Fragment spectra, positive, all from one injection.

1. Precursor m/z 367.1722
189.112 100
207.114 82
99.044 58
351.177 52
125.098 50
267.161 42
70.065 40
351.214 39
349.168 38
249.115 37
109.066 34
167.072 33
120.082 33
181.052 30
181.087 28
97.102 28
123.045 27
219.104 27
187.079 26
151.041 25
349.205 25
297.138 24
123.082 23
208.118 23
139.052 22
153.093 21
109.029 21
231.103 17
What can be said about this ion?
By mass alone: 123.045 C7H7O2+, 109.066 C7H9O+, 109.029 C6H5O2+, 97.102 C7H13+, 70.065 C4H8N+. Often a marker: 70.065 (proline immonium); isomers are possible. No confident formula. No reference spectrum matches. RT 2.2 min.

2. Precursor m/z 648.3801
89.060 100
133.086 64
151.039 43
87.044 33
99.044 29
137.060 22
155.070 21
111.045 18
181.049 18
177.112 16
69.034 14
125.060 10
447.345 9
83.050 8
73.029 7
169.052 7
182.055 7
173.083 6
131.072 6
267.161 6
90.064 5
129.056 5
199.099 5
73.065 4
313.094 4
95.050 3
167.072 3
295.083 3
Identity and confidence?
Assigned ions: 151.039 C8H7O3+, 133.086 C6H13O3+, 89.060 C4H9O2+. Likely formula C28H54O15 ([M+NH4]+, ion C28H58NO15+). RT 2.5 min.
Possible structures for C28H54O15 [M+NH4]+ (probability): O=C(O)CCCCC(=O)OCCOCCOCCOCCOCCOCCOCCOCCOCCOCCOCCO 19% | OCCOCCOCCOCCOCCOCCOC1COC2C(OCCOCCOCCOCCOCCO)COC12 (in silico) 5% | something else 76%

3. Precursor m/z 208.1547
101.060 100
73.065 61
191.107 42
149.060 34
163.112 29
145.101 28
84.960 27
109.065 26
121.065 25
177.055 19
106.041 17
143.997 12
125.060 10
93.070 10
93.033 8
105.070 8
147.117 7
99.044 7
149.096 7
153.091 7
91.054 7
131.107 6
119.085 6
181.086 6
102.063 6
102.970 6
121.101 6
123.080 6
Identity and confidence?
Fragment formulas: 109.065 C7H9O+, 105.070 C8H9+, 101.060 C5H9O2+, 93.070 C7H9+, 93.033 C6H5O+, 73.065 C4H9O+. Likely formula C9H18O4 ([M+NH4]+, ion C9H22NO4+). Some main peaks are unassigned, so the spectrum may be mixed. RT 2.7 min.

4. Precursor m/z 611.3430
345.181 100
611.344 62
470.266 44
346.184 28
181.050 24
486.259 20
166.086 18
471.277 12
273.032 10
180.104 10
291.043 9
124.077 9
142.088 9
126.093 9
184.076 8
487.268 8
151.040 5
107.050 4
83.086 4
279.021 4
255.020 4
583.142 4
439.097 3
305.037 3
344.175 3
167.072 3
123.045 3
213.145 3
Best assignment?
Peaks explained: 487.268 C28H39O7+, 486.259 C26H36N3O6+, 345.181 C19H25N2O4+, 184.076 C12H10NO+, 166.086 C9H12NO2+, 107.050 C7H7O+. Likely formula C33H46N4O7 ([M+H]+, ion C33H47N4O7+). Class: Tetrapyrroles and derivatives. RT 2.8 min.
Possible structures for C33H46N4O7 [M+H]+ (probability): CCC1C(C=C2NC(Cc3[nH]c(CC4NC(=O)C(C(C)O)=C4C)c(C)c3CCC(=O)O)=C(CCC(=O)O)C2C)NC(=O)C1C 9% | CCC1C(CC2=NC(Cc3[nH]c(CC4NC(=O)C(CCO)=C4C)c(C)c3CCC(=O)O)C(CCC(=O)O)=C2C)NC(=O)C1C (in silico) 7% | CCC1=C(C)C(Cc2[nH]c(Cc3[nH]c(CC4NC(=O)C(C)C4CCO)c(C)c3CCC(=O)O)c(CCC(=O)O)c2C)NC1=O (in silico) 4% | something else 80%

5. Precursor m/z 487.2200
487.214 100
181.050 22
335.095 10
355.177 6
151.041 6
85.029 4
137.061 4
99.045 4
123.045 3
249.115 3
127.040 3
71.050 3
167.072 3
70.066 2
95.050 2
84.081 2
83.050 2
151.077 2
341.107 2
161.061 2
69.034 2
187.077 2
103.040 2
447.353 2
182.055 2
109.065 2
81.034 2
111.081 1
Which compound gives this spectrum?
Mass differences fit C5H8O4 to 355.177. By mass alone: 137.061 C8H9O2+, 123.045 C7H7O2+, 85.029 C4H5O2+, 71.050 C4H7O+, 70.066 C4H8N+. No confident formula. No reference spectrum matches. RT 2.4 min.

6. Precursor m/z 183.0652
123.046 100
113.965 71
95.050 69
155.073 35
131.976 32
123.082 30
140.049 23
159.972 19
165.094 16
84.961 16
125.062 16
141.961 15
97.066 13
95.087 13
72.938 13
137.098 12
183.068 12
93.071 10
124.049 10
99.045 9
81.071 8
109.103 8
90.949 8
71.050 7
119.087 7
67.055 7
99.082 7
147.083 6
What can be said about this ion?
Mass differences fit C3H2O3 to 97.066. Composition C9H11O4+; not identified further. This scan alone may not settle the call. Some main peaks are unassigned, so the spectrum may be mixed. RT 2.7 min.

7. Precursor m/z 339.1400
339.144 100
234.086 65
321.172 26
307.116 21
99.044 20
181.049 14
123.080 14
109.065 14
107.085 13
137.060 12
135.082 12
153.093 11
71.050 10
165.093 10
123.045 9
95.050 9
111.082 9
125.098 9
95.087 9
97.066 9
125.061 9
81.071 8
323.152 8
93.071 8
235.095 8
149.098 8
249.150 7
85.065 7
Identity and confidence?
By mass alone: 123.045 C7H7O2+, 111.082 C7H11O+, 107.085 C8H11+, 95.050 C6H7O+, 71.050 C4H7O+. No confident formula. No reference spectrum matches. RT 2.3 min.

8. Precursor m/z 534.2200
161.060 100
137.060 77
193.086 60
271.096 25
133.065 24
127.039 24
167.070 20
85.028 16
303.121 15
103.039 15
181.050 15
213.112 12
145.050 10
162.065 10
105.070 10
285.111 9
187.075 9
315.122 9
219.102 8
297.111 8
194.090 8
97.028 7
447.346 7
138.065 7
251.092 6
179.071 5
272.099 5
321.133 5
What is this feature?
Assigned ions: 271.096 C16H15O4+, 193.086 C11H13O3+, 161.060 C10H9O2+, 137.060 C8H9O2+, 133.065 C9H9O+, 127.039 C6H7O3+. Tentatively COc1cc(C=CCOC(=O)CC(C)(O)CC(=O)O)cc(OC)c1OC1OC(CO)C(O)C(O)C1O or a related isomer (C23H32O13, [M+NH4]+). RT 2.1 min.

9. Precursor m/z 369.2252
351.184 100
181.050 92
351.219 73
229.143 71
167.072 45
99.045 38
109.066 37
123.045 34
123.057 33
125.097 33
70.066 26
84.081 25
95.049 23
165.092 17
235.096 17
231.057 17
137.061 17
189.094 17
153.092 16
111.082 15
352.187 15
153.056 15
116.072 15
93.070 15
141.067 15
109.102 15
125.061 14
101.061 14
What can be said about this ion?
By mass alone: 123.045 C7H7O2+, 111.082 C7H11O+, 99.045 C5H7O2+, 84.081 C5H10N+, 70.066 C4H8N+. Often a marker: 84.081 (lysine or pipecolate immonium), 70.066 (proline immonium); isomers are possible. No confident formula. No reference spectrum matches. RT 2.1 min.

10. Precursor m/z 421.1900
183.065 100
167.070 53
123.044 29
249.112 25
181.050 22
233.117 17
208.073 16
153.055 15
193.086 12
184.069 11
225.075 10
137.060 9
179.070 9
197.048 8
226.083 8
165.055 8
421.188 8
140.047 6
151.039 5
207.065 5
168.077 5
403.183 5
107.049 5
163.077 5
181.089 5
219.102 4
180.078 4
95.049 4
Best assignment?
Formula candidates: C21H30N2O5P+, score 0.13. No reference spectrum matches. RT 2.7 min.

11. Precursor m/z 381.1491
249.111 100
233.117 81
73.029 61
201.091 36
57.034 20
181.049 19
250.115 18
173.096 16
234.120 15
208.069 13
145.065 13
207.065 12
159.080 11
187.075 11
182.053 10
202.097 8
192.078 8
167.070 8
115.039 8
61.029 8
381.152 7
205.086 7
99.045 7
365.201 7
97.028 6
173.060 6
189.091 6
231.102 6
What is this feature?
By mass alone: 115.039 C5H7O3+, 99.045 C5H7O2+, 73.029 C3H5O2+, 61.029 C2H5O2+, 57.034 C3H5O+. No confident formula. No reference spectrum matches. RT 2.4 min.

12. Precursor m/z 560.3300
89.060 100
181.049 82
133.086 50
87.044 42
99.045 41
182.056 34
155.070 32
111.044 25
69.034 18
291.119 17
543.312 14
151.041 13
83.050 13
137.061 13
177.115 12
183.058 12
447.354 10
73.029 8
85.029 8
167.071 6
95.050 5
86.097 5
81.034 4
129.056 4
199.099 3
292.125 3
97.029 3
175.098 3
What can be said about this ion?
Main product ions: 181.049 C9H9O4+, 133.086 C6H13O3+, 89.060 C4H9O2+, 87.044 C4H7O2+. Likely formula C24H46O13 ([M+NH4]+, ion C24H50NO13+). RT 2.3 min.

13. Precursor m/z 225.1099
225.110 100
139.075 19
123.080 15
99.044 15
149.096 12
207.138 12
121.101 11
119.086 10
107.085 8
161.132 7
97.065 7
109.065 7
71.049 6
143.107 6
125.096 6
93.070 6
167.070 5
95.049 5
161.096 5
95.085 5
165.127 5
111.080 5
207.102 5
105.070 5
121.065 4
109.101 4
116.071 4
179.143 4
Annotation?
Best ion formula, uncertain: C10H18NaO4+. The call may need more than this one scan. RT 2.1 min.

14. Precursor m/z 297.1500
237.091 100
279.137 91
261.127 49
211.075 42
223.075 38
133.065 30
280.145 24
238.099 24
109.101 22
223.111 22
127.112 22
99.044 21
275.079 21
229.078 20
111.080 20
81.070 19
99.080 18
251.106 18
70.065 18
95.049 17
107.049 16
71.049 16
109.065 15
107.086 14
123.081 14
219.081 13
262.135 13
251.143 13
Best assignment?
Mass differences fit CH2O2 to 251.143. By mass alone: 109.101 C8H13+, 107.086 C8H11+, 81.070 C6H9+, 70.065 C4H8N+. Often a marker: 70.065 (proline immonium); isomers are possible. No confident formula. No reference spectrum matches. RT 2.4 min.

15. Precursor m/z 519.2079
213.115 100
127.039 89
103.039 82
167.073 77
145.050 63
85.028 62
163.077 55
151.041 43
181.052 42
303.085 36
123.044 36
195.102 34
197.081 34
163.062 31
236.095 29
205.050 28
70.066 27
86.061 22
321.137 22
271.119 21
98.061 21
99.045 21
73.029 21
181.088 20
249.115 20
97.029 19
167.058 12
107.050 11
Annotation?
Mass differences fit C12H20O10 to 195.102. By mass alone: 103.039 C4H7O3+, 98.061 C5H8NO+, 86.061 C4H8NO+, 85.028 C4H5O2+, 70.066 C4H8N+. Often a marker: 70.066 (proline immonium); isomers are possible. No confident formula. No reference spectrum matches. RT 2.1 min.

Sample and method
Source: Homo sapiens
Instrument: Q Exactive
Preparation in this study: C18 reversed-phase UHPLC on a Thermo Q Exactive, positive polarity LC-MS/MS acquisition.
Method: C18 RP-UHPLC, positive mode, Q Exactive
Material: feces
Project: ONR HumanStudy
